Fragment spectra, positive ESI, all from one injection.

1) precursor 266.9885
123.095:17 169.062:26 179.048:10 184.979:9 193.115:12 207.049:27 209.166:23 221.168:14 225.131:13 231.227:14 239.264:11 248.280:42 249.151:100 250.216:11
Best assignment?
Reads as inorganic or metal-containing ion. This scan alone may not settle the call. RT = 5242 s

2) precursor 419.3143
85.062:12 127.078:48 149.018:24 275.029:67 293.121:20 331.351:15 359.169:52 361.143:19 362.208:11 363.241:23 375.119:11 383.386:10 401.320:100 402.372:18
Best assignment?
Ion formula C26H43O4+; adduct and structure open. This scan alone may not settle the call. Much of the strong signal is not assigned to this ion. RT = 5185 s

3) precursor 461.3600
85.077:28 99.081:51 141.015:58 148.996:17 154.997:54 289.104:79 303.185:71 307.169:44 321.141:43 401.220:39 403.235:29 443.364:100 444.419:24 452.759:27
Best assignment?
Ion formula probably C29H49O4+. This scan alone may not settle the call. Much of the strong signal is not assigned to this ion. RT = 5223 s

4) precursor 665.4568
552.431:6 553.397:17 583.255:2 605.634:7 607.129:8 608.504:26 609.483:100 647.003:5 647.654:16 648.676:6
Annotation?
Ion formula probably C42H64O4P+. What was isolated is the M+2 isotope of that ion. RT = 5194 s

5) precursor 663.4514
439.203:13[C26H32O4P+] 495.266:100[C30H40O4P+ (C12H24 lost)] 551.328:72[C34H48O4P+ (C8H16 lost)] 607.391:20[C38H56O4P+ (C4H8 lost)]
What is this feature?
Tentatively Tris(2,4-di-tert-butylphenyl)phosphate, CC(C)(C)c1ccc(OP(=O)(Oc2ccc(C(C)(C)C)cc2C(C)(C)C)Oc2ccc(C(C)(C)C)cc2C(C)(C)C)c(C(C)(C)C)c1 (C42H63O4P, [M+H]+). RT = 5205 s.
Candidates for C42H63O4P [M+H]+, with the chance of each: Tris(2,4-di-tert-butylphenyl)phosphate, CC(C)(C)c1ccc(OP(=O)(Oc2ccc(C(C)(C)C)cc2C(C)(C)C)Oc2ccc(C(C)(C)C)cc2C(C)(C)C)c(C(C)(C)C)c1 54% | tris(3,5-ditert-butylphenyl) phosphate, CC(C)(C)c1cc(OP(=O)(Oc2cc(C(C)(C)C)cc(C(C)(C)C)c2)Oc2cc(C(C)(C)C)cc(C(C)(C)C)c2)cc(C(C)(C)C)c1 4% | other 42%

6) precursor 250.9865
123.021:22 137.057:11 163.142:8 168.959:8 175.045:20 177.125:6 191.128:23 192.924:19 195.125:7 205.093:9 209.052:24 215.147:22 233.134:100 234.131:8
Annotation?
Reads as inorganic or metal-containing ion. This scan alone may not settle the call. RT = 5224 s

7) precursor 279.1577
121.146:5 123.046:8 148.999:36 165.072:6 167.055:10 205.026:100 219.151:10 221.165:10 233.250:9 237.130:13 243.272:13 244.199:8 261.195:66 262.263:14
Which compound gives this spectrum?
Ion formula C16H23O4+; adduct and structure open. This scan alone may not settle the call. Much of the strong signal is not assigned to this ion. RT = 5227 s

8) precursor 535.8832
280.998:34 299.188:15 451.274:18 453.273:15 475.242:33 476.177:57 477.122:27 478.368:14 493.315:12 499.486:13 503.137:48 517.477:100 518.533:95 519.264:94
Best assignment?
Reads as inorganic or metal-containing ion. This scan alone may not settle the call. RT = 5238 s

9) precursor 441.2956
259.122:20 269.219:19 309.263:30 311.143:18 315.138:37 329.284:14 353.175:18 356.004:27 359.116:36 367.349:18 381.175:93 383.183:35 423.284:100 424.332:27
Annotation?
Ion formula probably C26H42NaO4+. This ion alone may not settle the call. RT = 5237 s

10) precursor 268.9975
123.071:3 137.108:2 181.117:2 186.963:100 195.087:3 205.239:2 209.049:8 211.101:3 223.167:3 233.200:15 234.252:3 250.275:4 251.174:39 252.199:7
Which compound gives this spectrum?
Likely salt cluster ion: C6H9O6Na4+. This scan alone may not settle the call. RT = 5233 s

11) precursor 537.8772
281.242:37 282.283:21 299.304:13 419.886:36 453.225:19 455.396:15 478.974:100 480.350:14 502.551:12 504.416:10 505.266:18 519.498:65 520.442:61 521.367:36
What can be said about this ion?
Reads as inorganic or metal-containing ion. This scan alone may not settle the call. RT = 5199 s

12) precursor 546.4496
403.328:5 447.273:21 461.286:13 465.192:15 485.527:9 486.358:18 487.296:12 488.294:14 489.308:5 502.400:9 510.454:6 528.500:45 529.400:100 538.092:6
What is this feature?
Ion formula probably C34H60NO4+. This scan alone may not settle the call. Much of the strong signal is not assigned to this ion. RT = 5228 s

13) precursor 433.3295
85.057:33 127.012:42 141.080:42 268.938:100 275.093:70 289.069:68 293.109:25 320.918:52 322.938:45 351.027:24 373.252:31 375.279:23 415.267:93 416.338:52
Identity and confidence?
Ion formula probably C27H45O4+. This scan alone may not settle the call. Much of the strong signal is not assigned to this ion. RT = 5229 s

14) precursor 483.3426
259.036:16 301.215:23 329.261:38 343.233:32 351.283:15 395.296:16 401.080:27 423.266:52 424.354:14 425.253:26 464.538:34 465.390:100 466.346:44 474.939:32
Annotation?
Ion formula probably C29H48NaO4+. This ion alone may not settle the call. RT = 5245 s

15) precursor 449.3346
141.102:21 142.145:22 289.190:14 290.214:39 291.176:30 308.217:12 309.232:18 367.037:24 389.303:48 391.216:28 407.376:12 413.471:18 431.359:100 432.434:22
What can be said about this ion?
Fragments with one fitting formula: 141.102 C7H13N2O+. No confident formula. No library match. RT = 5236 s

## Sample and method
Organism or sample type: Homo sapiens
Acquired on: LTQ Orbitrap Velos
Treatment: mock infection
Method: lipidomics, positive mode
Time: 3 hours
Material: Calu-3 2B4 cells
Project: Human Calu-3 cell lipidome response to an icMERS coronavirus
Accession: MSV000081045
